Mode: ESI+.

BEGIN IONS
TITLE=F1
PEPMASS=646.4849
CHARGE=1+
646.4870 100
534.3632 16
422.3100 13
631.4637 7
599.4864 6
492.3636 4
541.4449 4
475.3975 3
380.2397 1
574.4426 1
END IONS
Formula candidates: C35H68NO9+ 0.24. Observed at 1476 s.

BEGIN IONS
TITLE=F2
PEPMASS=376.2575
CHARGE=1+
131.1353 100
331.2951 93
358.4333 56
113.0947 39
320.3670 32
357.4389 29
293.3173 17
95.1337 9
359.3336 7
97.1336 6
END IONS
Ion formula probably C21H34N3O3+. A better scan would help confirm this. Observed at 1478 s.

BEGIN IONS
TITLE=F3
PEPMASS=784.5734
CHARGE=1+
309.2783 100 C20H37O2+
133.0857 13 C6H13O3+
END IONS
C40H82NO13+; most likely C40H78O13 as [M+NH4]+. No structure assigned. Observed at 1478 s.
Structure candidates for C40H78O13 [M+NH4]+, most likely first: CCCCCCCCC=CCCCCCCCC(=O)OCCOCCOCCOCCOCCOCCOCCOCCOCCOCCOCCO (in silico), p=0.18; other, p=0.82

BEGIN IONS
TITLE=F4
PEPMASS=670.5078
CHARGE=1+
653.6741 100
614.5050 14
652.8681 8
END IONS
Reads as inorganic or metal-containing ion. A better scan would help confirm this. Observed at 1483 s.

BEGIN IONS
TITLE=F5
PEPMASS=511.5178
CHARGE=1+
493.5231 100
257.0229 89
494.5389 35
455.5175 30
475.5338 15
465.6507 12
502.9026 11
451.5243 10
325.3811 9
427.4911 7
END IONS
Ion formula probably C32H67N2O2+. A better scan would help confirm this. Some main peaks are unassigned, so the spectrum may be mixed. Observed at 1484 s.

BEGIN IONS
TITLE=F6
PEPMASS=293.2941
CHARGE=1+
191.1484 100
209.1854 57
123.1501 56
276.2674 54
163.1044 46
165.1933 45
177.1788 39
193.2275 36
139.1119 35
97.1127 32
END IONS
Ion formula probably C19H37N2+. Some main peaks are unassigned, so the spectrum may be mixed. Observed at 1488 s.

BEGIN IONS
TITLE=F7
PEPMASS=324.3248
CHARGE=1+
324.3256 100 C21H42NO+ (precursor)
282.3152 29 C19H40N+ (loss of C2H2O)
97.1011 4 C7H13+
109.1011 1 C8H13+
111.1167 1 C8H15+
306.2775 1
296.2940 1 C19H38NO+ (loss of C2H4)
268.2629 1 C17H34NO+ (loss of C4H8)
123.1168 1 C9H15+
95.0855 1 C7H11+
END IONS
C21H42NO+; most likely C21H41NO as [M+H]+. No structure assigned. Observed at 1489 s.

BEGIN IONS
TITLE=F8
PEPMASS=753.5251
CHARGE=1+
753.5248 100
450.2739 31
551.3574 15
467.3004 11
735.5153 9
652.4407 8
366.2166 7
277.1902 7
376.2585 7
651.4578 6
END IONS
Losses from the precursor: H2O to 735.5153. Formula candidates: C41H73N2O10+ 0.09. Observed at 1490 s.

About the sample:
Source: Homo sapiens
Instrument: LTQ Orbitrap Velos
Method: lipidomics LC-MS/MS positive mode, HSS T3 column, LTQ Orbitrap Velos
Treatment: mock infection
Time: 0 h
Material: primary human airway epithelial cells
Study: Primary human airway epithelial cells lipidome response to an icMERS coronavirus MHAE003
